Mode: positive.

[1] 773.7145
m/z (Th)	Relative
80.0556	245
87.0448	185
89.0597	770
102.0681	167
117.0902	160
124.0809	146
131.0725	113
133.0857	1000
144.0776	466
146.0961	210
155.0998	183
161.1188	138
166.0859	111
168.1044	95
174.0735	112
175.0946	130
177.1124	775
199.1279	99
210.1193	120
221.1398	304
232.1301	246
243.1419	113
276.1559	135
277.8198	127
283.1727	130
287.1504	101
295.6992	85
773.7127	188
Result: Small ions: 146.0961 C10H12N+, 89.0597 C4H9O2+, 87.0448 C4H7O2+. Possible markers: 89.0597 (polyethylene glycol unit). RT 4.2 min.

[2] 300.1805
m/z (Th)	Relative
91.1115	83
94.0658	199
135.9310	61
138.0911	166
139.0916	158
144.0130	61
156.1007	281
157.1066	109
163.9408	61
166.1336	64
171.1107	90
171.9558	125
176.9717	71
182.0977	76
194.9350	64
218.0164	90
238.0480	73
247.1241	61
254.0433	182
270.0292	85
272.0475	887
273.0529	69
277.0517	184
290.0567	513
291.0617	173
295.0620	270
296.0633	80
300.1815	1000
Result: Tentative composition C15H26NO5+. Some main peaks are unassigned, so the spectrum may be mixed. RT 0.8 min.

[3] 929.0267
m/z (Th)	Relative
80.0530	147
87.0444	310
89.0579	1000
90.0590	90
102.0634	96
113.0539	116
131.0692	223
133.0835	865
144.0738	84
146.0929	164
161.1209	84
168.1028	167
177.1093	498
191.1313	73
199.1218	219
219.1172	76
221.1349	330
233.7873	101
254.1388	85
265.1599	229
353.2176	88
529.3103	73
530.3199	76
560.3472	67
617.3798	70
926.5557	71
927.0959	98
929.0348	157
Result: Small ions: 87.0444 C4H7O2+. RT 4.3 min.

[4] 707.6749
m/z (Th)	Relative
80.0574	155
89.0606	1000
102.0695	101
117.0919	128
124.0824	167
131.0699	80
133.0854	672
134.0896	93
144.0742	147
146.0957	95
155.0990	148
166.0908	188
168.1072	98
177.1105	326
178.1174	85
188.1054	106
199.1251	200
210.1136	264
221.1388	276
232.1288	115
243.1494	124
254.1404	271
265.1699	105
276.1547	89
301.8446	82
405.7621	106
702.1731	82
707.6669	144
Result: Small ions: 117.0919 C6H13O2+, 89.0606 C4H9O2+. Possible markers: 89.0606 (polyethylene glycol unit). RT 4.1 min.

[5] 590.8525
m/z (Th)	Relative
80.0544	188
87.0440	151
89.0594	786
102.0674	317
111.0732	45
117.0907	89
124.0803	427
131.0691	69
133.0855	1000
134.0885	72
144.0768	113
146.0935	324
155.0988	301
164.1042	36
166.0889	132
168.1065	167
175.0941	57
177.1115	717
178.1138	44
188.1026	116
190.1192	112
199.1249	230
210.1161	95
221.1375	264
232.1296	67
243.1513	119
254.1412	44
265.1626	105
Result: Small ions: 89.0594 C4H9O2+, 87.0440 C4H7O2+. Possible markers: 89.0594 (polyethylene glycol unit). RT 4.3 min.

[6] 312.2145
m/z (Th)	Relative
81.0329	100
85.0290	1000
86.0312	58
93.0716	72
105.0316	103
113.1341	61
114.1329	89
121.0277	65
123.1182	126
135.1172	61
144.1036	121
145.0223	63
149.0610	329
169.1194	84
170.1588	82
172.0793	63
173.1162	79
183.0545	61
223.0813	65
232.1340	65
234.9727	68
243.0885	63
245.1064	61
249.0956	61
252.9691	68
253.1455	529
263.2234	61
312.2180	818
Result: Composition C17H30NO4+; not identified further. This scan alone may not settle the call. RT 4.1 min.
Peaks: 81.0329 = C5H5O+; 85.0290 = C4H5O2+; 121.0277 = C7H5O2+ (C10H25NO2 lost); 123.1182 = C9H15+ (C8H15NO4 lost); 135.1172 = C10H15+ (C7H15NO4 lost); 149.0610 = C9H9O2+ (C8H21NO2 lost); 173.1162 = C9H17O3+ (C8H13NO lost); 232.1340 = C14H18NO2+ (C3H12O2 lost); 253.1455 = C14H21O4+ (C3H9N lost); 312.2180 = precursor

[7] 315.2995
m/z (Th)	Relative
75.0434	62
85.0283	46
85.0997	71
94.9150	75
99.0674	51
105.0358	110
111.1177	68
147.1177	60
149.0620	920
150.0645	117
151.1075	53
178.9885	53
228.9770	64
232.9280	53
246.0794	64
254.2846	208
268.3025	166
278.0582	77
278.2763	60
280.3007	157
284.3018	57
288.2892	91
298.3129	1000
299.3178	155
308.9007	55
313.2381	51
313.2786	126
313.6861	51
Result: Small ions: 111.1177 C8H15+, 75.0434 C3H7O2+. RT 6.0 min.

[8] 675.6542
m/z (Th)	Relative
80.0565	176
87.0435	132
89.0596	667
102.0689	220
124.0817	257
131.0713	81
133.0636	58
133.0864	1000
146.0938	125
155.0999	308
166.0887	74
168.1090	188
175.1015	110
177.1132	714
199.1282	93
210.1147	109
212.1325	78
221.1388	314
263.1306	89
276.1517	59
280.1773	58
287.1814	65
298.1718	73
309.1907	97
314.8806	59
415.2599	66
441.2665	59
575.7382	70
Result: Small ions: 89.0596 C4H9O2+, 87.0435 C4H7O2+. Possible markers: 89.0596 (polyethylene glycol unit). RT 4.1 min.

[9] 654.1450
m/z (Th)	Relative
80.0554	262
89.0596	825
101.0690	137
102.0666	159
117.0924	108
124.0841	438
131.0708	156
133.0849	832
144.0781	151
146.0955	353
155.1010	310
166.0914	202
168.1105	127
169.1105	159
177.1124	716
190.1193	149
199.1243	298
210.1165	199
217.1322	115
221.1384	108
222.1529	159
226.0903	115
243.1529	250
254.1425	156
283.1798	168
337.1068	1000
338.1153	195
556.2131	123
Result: Small ions: 117.0924 C6H13O2+, 89.0596 C4H9O2+. Possible markers: 89.0596 (polyethylene glycol unit). RT 4.1 min.

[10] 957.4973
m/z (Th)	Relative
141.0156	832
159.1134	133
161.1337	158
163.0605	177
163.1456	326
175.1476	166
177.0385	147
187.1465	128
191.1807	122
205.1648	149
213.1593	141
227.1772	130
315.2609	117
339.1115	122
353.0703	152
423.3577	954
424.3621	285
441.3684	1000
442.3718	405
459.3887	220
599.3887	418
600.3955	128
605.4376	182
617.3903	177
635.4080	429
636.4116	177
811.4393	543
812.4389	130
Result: Losses from the precursor: C6H10O4 to 811.4393. Small ions: 161.1337 C12H17+. RT 4.6 min.

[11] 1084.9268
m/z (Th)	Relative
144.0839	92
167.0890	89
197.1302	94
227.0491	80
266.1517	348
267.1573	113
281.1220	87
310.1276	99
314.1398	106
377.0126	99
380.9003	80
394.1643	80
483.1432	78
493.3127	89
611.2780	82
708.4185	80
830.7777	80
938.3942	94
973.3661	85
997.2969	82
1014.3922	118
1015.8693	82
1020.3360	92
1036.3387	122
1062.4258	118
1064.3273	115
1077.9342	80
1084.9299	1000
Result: Tentative composition C71H122NO6+. RT 4.1 min.

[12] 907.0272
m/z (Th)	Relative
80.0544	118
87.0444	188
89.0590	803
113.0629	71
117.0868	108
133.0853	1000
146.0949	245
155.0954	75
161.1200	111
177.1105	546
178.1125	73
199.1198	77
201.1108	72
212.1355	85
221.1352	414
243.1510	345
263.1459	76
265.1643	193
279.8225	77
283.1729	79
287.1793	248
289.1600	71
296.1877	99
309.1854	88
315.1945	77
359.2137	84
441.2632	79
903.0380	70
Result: Small ions: 89.0590 C4H9O2+, 87.0444 C4H7O2+. Possible markers: 89.0590 (polyethylene glycol unit). RT 4.3 min.

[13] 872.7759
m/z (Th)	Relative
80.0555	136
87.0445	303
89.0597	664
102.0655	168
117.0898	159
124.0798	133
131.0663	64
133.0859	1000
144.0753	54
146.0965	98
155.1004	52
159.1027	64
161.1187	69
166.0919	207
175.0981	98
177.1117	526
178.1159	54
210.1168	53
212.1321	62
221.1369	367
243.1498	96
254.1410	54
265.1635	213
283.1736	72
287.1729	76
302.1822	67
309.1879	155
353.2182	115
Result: Small ions: 146.0965 C10H12N+, 102.0655 C3H8N3O+, 89.0597 C4H9O2+, 87.0445 C4H7O2+. Possible markers: 89.0597 (polyethylene glycol unit). RT 4.3 min.

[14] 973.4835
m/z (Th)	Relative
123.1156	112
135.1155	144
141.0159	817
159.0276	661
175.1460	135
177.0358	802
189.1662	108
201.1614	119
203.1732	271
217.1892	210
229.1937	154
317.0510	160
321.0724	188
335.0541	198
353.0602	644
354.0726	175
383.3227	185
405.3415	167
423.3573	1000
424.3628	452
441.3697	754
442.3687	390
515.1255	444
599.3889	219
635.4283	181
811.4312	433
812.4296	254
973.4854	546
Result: Losses from the precursor: C6H10O5 to 811.4312. RT 4.5 min.

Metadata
Organism or sample type: Homo sapiens
Instrument: impact
Time: day 12
Material: feces
Method: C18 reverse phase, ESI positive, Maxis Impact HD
Extract: ethanol-water (9:1)
Clinical group: healthy
Dataset: Malawi Legume Study
